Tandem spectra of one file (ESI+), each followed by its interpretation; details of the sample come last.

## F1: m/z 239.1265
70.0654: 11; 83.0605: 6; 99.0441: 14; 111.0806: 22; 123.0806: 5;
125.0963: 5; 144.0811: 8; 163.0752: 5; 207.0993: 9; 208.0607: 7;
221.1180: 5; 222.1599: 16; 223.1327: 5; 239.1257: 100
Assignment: Losses from the precursor: CH4O to 207.0993. Fragments with one fitting formula: 144.0811 C10H10N+, 125.0963 C8H13O+, 123.0806 C8H11O+, 111.0806 C7H11O+, 99.0441 C5H7O2+, 83.0605 C4H7N2+, 70.0654 C4H8N+. Commonly read as 70.0654 (proline immonium), though other structures fit. Retention 154 s.

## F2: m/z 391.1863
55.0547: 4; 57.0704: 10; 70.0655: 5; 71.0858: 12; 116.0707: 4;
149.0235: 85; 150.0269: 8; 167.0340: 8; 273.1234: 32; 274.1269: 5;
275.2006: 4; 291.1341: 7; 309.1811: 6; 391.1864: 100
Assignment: Ion formula probably C20H27N2O6+. The call may need more than this one scan. Retention 152 s.
Assigned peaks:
391.1864 precursor
309.1811 C16H25N2O4+
291.1341 C15H19N2O4+
275.2006 C18H27O2+
273.1234 C15H17N2O3+
167.0340 C8H7O4+
149.0235 C8H5O3+
116.0707 C5H10NO2+
71.0858 C5H11+
70.0655 C4H8N+
57.0704 C4H9+
55.0547 C4H7+

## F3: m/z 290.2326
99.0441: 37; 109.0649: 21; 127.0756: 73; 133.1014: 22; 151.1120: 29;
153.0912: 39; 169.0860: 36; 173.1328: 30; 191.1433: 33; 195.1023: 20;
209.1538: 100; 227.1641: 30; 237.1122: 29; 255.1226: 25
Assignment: Ion formula probably C15H32NO4+. Retention 152 s.
Assigned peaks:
227.1641 C13H23O3+
209.1538 C13H21O2+
191.1433 C13H19O+
173.1328 C13H17+
153.0912 C9H13O2+
151.1120 C10H15O+
133.1014 C10H13+
127.0756 C7H11O2+
109.0649 C7H9O+
99.0441 C5H7O2+

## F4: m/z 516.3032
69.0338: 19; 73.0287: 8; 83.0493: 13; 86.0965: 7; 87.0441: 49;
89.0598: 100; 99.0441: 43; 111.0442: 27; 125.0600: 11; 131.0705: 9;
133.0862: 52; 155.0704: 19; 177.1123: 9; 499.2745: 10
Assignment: Ion formula probably C22H46NO12+. Retention 154 s.
Assigned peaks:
499.2745 C22H43O12+
177.1123 C8H17O4+
155.0704 C8H11O3+
133.0862 C6H13O3+
131.0705 C6H11O3+
125.0600 C7H9O2+
111.0442 C6H7O2+
99.0441 C5H7O2+
89.0598 C4H9O2+
87.0441 C4H7O2+
83.0493 C5H7O+
73.0287 C3H5O2+
69.0338 C4H5O+
Chance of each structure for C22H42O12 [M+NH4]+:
OCCOCCOCCOCCOC1COC2C(OCCOCCOCCOCCO)COC12, p=28%
O=C(CCCCC(=O)OCCOCCOCCOCCO)OCCOCCOCCOCCO, p=6%
OCCOCCOCCOCCOCCOC1COC2C(OCCOCCOCCO)COC12 (in silico), p=3%
none of these, p=63%

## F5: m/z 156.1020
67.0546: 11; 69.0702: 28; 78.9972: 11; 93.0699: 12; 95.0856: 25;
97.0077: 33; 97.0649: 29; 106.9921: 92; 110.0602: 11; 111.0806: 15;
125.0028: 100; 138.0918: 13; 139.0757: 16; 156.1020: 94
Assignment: Likely formula C8H13NO2 ([M+H]+, ion C8H14NO2+). Retention 153 s.

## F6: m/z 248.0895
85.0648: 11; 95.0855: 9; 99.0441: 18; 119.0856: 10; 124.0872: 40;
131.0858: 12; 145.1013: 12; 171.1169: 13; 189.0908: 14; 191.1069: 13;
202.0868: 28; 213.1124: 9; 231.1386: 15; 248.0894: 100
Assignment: The ion is C11H15NNaO4+. This ion alone may not settle the call. Retention 154 s.

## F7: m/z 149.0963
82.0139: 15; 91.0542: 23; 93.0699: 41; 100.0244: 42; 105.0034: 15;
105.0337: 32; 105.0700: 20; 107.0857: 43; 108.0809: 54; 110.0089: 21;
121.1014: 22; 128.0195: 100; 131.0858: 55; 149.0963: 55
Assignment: The ion is C10H13O+. Retention 154 s.

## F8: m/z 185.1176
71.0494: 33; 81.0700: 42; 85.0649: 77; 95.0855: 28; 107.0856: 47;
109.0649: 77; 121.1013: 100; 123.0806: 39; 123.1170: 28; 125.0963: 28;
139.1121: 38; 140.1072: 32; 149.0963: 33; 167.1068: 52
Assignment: Likely formula C10H16O3 ([M+H]+, ion C10H17O3+). Retention 152 s.
Assigned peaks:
167.1068 C10H15O2+
149.0963 C10H13O+
139.1121 C9H15O+
125.0963 C8H13O+
123.1170 C9H15+
123.0806 C8H11O+
121.1013 C9H13+
109.0649 C7H9O+
107.0856 C8H11+
95.0855 C7H11+
85.0649 C5H9O+
81.0700 C6H9+
71.0494 C4H7O+
Chance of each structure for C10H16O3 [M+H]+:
3-isopropenyl-6-oxoheptanoic acid, C=C(C)C(CCC(C)=O)CC(=O)O, p=14%
none of these, p=86%
